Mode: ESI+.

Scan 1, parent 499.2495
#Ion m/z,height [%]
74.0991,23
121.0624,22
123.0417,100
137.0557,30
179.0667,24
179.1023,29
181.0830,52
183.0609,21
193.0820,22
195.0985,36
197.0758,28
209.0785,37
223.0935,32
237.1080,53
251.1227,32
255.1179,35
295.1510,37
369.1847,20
No annotation. Retention time: 11.9 min.

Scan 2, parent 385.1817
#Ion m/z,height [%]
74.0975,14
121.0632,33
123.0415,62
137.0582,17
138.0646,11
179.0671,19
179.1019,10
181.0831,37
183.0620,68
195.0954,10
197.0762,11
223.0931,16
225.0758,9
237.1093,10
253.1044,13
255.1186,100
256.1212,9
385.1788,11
Not annotated. Retention time: 11.2 min.

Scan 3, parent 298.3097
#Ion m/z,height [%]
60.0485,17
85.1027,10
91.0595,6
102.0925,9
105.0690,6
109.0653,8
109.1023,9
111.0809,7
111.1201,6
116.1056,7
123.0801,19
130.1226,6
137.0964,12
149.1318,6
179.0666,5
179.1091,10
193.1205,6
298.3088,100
Ion formula probably C19H40NO+. Retention time: 10.3 min.

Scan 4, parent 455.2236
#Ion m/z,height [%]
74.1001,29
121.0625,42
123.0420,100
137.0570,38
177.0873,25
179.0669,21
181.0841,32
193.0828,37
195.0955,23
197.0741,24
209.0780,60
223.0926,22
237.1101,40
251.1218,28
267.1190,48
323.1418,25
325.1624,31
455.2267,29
C21H36NaO9+; most likely C21H36O9 as [M+Na]+. No structure assigned. A better scan would help confirm this. Retention time: 11.1 min.
Fragment ions: m/z 121.0625 C6H10NaO+; m/z 123.0420 C5H8NaO2+; m/z 137.0570 C6H10NaO2+; m/z 179.0669 C8H12NaO3+; m/z 181.0841 C8H14NaO3+; m/z 193.0828 C9H14NaO3+; m/z 209.0780 C9H14NaO4+; m/z 237.1101 C11H18NaO4+; m/z 267.1190 C12H20NaO5+; m/z 325.1624 C15H26NaO6+; m/z 455.2267 C21H36NaO9+ (precursor)

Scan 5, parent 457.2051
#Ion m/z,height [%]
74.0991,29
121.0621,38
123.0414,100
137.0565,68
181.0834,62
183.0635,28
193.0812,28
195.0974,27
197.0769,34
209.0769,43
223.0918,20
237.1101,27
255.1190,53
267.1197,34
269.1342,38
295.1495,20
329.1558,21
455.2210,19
C20H34NaO10+; most likely C20H34O10 as [M+Na]+. No structure assigned. A better scan would help confirm this. Retention time: 12.0 min.
Fragment ions: m/z 121.0621 C6H10NaO+; m/z 123.0414 C5H8NaO2+; m/z 137.0565 C6H10NaO2+; m/z 181.0834 C8H14NaO3+; m/z 183.0635 C7H12NaO4+; m/z 237.1101 C11H18NaO4+; m/z 255.1190 C11H20NaO5+; m/z 267.1197 C12H20NaO5+; m/z 329.1558 C14H26NaO7+

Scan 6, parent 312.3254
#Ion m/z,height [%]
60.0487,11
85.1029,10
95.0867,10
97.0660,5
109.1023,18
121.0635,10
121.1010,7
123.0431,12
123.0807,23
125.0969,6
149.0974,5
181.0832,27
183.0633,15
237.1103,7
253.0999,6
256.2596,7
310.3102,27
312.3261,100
Ion formula probably C20H42NO+. A better scan would help confirm this. Retention time: 10.1 min.

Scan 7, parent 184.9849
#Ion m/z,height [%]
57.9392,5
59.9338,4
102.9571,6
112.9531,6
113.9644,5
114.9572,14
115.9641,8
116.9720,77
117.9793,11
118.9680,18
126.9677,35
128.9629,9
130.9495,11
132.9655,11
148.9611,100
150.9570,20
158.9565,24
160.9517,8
Reads as inorganic or metal-containing ion. Retention time: 12.2 min.

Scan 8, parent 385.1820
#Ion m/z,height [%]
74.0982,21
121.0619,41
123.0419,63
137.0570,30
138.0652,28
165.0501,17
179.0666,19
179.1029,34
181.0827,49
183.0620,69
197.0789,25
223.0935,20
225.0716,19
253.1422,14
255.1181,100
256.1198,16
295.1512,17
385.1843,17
Ion formula probably C17H30NaO8+. Retention time: 11.7 min.
Fragment ions: m/z 121.0619 C6H10NaO+; m/z 123.0419 C5H8NaO2+; m/z 137.0570 C6H10NaO2+; m/z 181.0827 C8H14NaO3+; m/z 183.0620 C7H12NaO4+; m/z 197.0789 C8H14NaO4+; m/z 223.0935 C10H16NaO4+; m/z 253.1422 C14H21O4+; m/z 295.1512 C14H24NaO5+ loss of C3H6O3; m/z 385.1843 C17H30NaO8+ (precursor)

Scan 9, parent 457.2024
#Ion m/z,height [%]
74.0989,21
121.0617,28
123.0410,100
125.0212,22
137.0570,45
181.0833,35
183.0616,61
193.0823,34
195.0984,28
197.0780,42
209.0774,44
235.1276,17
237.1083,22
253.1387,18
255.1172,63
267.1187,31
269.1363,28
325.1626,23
C20H34NaO10+; most likely C20H34O10 as [M+Na]+. No structure assigned. A better scan would help confirm this. Retention time: 11.4 min.
Fragment ions: m/z 121.0617 C6H10NaO+; m/z 123.0410 C5H8NaO2+; m/z 125.0212 C4H6NaO3+; m/z 137.0570 C6H10NaO2+; m/z 181.0833 C8H14NaO3+; m/z 183.0616 C7H12NaO4+; m/z 193.0823 C9H14NaO3+; m/z 195.0984 C9H16NaO3+; m/z 197.0780 C8H14NaO4+; m/z 209.0774 C9H14NaO4+; m/z 269.1363 C12H22NaO5+; m/z 325.1626 C15H26NaO6+

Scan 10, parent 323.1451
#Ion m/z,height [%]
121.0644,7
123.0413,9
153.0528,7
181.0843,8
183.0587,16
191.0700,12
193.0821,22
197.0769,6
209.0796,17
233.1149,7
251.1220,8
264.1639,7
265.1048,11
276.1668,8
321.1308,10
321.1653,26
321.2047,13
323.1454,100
Ion formula probably C15H24NaO6+. The call may need more than this one scan. Retention time: 11.7 min.

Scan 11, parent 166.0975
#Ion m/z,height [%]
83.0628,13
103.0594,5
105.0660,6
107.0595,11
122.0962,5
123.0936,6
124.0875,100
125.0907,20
Ion formula probably C8H12N3O+. A better scan would help confirm this. Retention time: 12.1 min.
Fragment ions: m/z 107.0595 C6H7N2+ loss of C2H5NO; m/z 124.0875 C6H10N3+ loss of C2H2O

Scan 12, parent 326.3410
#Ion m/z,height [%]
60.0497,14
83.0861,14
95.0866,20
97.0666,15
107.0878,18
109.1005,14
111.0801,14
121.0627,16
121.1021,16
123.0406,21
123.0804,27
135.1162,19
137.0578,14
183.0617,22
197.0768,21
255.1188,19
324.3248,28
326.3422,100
Ion formula probably C21H44NO+. Retention time: 10.0 min.

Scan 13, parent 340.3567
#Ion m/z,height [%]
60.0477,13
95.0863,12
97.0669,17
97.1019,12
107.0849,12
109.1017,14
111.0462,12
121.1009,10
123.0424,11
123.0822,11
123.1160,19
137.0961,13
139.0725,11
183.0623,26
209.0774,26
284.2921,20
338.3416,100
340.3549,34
Ion formula C22H46NO+; adduct and structure open. A better scan would help confirm this. Retention time: 10.6 min.

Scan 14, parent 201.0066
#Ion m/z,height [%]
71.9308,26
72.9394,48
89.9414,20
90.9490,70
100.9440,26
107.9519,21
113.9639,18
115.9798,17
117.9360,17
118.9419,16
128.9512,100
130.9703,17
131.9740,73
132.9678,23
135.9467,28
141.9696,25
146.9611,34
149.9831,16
Reads as inorganic or metal-containing ion. Retention time: 12.5 min.

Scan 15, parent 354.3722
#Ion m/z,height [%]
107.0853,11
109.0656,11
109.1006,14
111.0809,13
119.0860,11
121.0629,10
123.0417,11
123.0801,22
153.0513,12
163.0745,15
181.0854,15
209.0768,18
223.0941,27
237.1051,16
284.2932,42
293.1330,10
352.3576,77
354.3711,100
Ion formula probably C23H48NO+. Retention time: 10.1 min.

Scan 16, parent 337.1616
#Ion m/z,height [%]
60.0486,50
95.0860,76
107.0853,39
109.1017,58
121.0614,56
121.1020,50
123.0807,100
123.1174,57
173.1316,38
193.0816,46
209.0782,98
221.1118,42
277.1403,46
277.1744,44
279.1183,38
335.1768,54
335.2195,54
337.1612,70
Neutral losses: C2H4O2 to 277.1403. Fragments with one fitting formula: 173.1316 C13H17+, 123.1174 C9H15+, 123.0807 C8H11O+, 109.1017 C8H13+, 107.0853 C8H11+, 95.0860 C7H11+. Retention time: 10.3 min.

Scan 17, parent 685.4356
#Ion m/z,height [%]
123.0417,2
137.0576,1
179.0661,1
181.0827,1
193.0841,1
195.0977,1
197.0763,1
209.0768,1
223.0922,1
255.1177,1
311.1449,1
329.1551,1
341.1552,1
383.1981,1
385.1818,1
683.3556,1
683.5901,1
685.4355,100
Ion formula probably C42H63NaO4P+. Another ion of the same compound would help confirm this. Retention time: 11.2 min.

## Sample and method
Source: Homo sapiens
Mass spectrometer: maXis
Preparation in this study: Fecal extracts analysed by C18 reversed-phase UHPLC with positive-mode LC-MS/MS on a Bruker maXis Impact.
Sample metadata: treatment: baseline before ketone supplementation; material: feces; method: C18 RP-UHPLC, positive mode, Bruker maXis Impact; time: baseline
Study: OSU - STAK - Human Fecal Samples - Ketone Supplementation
